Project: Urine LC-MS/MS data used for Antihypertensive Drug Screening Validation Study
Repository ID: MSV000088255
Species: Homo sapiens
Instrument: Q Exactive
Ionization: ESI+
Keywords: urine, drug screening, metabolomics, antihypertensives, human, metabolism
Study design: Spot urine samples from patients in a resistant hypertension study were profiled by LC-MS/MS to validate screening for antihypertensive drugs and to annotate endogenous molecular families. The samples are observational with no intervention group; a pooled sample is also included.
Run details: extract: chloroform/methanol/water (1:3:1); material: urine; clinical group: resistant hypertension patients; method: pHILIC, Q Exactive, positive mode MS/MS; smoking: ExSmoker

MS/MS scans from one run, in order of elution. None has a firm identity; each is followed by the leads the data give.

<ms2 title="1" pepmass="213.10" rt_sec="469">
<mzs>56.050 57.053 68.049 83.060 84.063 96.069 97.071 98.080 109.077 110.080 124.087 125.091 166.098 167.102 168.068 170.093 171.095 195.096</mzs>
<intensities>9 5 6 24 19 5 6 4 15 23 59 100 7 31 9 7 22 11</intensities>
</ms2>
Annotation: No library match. No formula scored well. Fragments with one fitting formula: 170.093 C7H12N3O2+, 166.098 C8H12N3O+, 124.087 C6H10N3+, 109.077 C6H9N2+, 83.060 C4H7N2+, 68.049 C4H6N+, 56.050 C3H6N+.

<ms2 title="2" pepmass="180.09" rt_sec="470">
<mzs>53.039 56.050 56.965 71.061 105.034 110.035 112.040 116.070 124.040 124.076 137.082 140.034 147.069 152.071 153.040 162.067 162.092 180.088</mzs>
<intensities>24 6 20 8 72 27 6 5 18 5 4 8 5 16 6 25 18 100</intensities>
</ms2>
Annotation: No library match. No formula scored well. Fragments with one fitting formula: 137.082 C6H9N4+, 124.040 C6H6NO2+, 71.061 C3H7N2+, 56.050 C3H6N+.

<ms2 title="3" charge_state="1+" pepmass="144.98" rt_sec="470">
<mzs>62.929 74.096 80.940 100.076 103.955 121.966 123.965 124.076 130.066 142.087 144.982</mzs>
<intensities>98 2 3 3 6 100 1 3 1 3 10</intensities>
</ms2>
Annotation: Reads as inorganic or metal-containing ion.

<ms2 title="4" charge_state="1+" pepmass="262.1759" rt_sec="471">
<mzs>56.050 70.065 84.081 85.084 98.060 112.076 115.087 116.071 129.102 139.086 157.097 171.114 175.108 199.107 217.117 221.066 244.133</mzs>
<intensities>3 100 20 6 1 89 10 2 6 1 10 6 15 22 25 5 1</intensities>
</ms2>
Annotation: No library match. No formula scored well. Fragments with one fitting formula: 129.102 C6H13N2O+, 115.087 C5H11N2O+, 112.076 C6H10NO+, 84.081 C5H10N+, 70.065 C4H8N+. Commonly read as 84.081 (lysine or pipecolate immonium), 70.065 (proline immonium), though other structures fit.

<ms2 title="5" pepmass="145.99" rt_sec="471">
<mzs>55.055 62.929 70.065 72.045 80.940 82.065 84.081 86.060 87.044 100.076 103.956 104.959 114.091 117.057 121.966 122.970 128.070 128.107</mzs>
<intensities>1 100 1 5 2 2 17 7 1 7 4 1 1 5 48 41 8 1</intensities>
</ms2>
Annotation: Reads as inorganic or metal-containing ion.

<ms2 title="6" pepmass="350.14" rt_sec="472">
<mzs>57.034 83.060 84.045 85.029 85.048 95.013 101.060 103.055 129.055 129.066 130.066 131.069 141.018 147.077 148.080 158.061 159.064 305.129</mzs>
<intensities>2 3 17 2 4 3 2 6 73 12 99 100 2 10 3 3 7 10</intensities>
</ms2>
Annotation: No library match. No formula scored well. Fragments with one fitting formula: 130.066 C9H8N+, 129.066 C5H9N2O2+, 129.055 C6H9O3+, 103.055 C8H7+, 84.045 C4H6NO+. Commonly read as 130.066 (indole methylene), 84.045 (glutamate or glutamine fragment), though other structures fit.

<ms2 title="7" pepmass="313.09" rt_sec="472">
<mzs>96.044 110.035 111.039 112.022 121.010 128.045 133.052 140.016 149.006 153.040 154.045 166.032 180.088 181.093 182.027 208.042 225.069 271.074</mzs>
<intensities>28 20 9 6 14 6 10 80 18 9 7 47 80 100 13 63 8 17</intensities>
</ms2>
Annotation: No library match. No formula scored well. Fragments with one fitting formula: 110.035 C4H4N3O+, 96.044 C5H6NO+.

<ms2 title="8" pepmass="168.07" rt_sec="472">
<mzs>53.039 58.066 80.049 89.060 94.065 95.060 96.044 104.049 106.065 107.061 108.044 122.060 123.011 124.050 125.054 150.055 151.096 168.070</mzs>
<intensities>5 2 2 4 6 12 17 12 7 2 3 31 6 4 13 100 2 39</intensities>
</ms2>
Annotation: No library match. No formula scored well. Fragments with one fitting formula: 106.065 C7H8N+, 95.060 C5H7N2+, 94.065 C6H8N+.

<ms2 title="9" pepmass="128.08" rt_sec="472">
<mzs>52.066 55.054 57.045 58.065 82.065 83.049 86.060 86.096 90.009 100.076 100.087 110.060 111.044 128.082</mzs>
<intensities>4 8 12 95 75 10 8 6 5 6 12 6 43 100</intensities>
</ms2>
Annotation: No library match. No formula scored well. Fragments with one fitting formula: 100.087 C4H10N3+, 86.060 C4H8NO+, 83.049 C5H7O+, 58.065 C3H8N+, 57.045 C2H5N2+, 55.054 C4H7+.

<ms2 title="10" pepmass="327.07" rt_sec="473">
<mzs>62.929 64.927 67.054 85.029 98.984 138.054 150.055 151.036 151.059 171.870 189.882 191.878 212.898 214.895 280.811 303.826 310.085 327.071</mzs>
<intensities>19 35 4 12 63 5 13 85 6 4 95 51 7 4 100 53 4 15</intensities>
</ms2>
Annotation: Reads as inorganic or metal-containing ion.

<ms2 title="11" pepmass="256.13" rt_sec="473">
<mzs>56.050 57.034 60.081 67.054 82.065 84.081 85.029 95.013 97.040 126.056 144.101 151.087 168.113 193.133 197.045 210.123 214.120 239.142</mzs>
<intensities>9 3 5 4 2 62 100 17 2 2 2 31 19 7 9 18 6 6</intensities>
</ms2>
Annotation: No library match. No formula scored well. Fragments with one fitting formula: 168.113 C8H14N3O+, 151.087 C8H11N2O+, 95.013 C5H3O2+, 85.029 C4H5O2+, 84.081 C5H10N+, 60.081 C3H10N+, 56.050 C3H6N+. Commonly read as 85.029 (the acylcarnitine marker), 84.081 (lysine or pipecolate immonium), though other structures fit.

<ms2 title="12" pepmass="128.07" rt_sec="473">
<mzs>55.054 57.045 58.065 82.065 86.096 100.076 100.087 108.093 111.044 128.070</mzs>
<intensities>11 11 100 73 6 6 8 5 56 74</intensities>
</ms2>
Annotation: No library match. No formula scored well. Fragments with one fitting formula: 111.044 C6H7O2+, 82.065 C5H8N+, 58.065 C3H8N+, 57.045 C2H5N2+, 55.054 C4H7+.

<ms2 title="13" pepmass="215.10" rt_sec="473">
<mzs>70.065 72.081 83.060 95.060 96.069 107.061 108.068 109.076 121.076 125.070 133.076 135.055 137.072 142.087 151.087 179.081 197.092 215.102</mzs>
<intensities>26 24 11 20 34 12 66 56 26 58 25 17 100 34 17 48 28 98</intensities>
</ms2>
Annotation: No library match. No formula scored well. Fragments with one fitting formula: 72.081 C4H10N+, 70.065 C4H8N+. Commonly read as 70.065 (proline immonium), though other structures fit.

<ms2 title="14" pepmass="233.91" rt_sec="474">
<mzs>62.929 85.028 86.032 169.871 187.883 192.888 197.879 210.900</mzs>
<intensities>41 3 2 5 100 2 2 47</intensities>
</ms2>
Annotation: Reads as inorganic or metal-containing ion.

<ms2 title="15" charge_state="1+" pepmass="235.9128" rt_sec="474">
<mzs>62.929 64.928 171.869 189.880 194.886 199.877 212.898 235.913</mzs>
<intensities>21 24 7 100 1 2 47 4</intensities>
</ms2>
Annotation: Reads as inorganic or metal-containing ion.

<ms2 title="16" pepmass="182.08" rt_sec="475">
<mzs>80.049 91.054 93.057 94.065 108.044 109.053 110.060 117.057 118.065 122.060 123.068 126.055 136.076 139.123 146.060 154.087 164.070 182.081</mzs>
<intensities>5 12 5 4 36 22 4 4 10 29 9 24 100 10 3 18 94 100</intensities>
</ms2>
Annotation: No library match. No formula scored well. Fragments with one fitting formula: 154.087 C8H12NO2+, 136.076 C8H10NO+, 126.055 C6H8NO2+, 122.060 C7H8NO+, 118.065 C8H8N+, 108.044 C6H6NO+, 91.054 C7H7+, 80.049 C5H6N+. Commonly read as 136.076 (tyrosine immonium), though other structures fit.

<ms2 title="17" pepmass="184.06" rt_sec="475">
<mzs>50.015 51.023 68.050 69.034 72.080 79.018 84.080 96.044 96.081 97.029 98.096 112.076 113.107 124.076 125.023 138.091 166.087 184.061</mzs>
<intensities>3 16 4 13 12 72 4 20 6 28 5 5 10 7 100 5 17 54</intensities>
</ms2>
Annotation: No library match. No formula scored well. Fragments with one fitting formula: 97.029 C5H5O2+, 96.081 C6H10N+, 96.044 C5H6NO+, 79.018 C5H3O+, 69.034 C4H5O+, 51.023 C4H3+.

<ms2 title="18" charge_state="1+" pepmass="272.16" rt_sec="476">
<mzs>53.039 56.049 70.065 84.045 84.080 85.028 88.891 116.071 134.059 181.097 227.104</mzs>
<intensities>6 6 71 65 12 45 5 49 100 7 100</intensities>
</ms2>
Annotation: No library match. No formula scored well. Fragments with one fitting formula: 116.071 C5H10NO2+, 85.028 C4H5O2+, 84.080 C5H10N+, 84.045 C4H6NO+, 70.065 C4H8N+, 56.049 C3H6N+, 53.039 C4H5+. Commonly read as 84.045 (glutamate or glutamine fragment), 70.065 (proline immonium), though other structures fit.

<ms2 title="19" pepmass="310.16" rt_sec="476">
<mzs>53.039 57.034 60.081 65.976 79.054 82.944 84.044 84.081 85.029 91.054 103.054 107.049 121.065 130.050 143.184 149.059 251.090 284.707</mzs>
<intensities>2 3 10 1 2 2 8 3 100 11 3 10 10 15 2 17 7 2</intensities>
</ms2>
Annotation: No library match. No formula scored well. Fragments with one fitting formula: 130.050 C5H8NO3+, 121.065 C8H9O+, 107.049 C7H7O+, 91.054 C7H7+, 85.029 C4H5O2+, 84.044 C4H6NO+, 60.081 C3H10N+. Commonly read as 85.029 (the acylcarnitine marker), though other structures fit.

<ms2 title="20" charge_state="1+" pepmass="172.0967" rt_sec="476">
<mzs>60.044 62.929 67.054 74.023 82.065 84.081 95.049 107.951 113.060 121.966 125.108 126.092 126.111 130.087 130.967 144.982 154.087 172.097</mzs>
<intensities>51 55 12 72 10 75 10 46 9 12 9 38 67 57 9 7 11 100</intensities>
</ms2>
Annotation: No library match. No formula scored well. Fragments with one fitting formula: 154.087 C8H12NO2+, 126.092 C7H12NO+, 113.060 C6H9O2+, 95.049 C6H7O+, 84.081 C5H10N+, 82.065 C5H8N+, 74.023 C2H4NO2+, 67.054 C5H7+, 60.044 C2H6NO+. Commonly read as 84.081 (lysine or pipecolate immonium), though other structures fit.

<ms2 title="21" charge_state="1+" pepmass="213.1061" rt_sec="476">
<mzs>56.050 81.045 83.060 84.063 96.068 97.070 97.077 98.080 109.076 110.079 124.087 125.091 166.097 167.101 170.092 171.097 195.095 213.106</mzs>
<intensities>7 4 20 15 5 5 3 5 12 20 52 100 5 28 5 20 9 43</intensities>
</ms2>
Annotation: Ion formula C9H14N3O3+; adduct and structure open. What was isolated is the M+1 isotope of that ion.

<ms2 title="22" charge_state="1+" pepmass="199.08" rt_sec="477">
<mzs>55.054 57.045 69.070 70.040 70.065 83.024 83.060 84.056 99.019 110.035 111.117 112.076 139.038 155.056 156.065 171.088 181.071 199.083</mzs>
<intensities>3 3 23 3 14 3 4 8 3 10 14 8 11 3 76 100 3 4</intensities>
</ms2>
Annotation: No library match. No formula scored well. Fragments with one fitting formula: 111.117 C8H15+, 84.056 C3H6N3+, 69.070 C5H9+.

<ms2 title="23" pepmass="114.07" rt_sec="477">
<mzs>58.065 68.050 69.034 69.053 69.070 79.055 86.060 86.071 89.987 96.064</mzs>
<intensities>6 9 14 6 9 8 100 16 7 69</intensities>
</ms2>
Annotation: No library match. No formula scored well.

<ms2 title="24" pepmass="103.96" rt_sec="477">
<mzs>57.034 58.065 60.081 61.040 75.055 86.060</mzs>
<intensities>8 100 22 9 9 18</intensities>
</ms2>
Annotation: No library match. No formula scored well.

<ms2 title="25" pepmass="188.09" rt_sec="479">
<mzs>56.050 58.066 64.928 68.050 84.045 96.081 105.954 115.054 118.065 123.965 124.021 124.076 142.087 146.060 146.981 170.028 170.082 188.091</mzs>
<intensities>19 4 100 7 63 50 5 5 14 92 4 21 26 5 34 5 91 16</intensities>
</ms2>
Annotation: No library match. No formula scored well. Fragments with one fitting formula: 96.081 C6H10N+, 84.045 C4H6NO+, 68.050 C4H6N+. Commonly read as 84.045 (glutamate or glutamine fragment), though other structures fit.
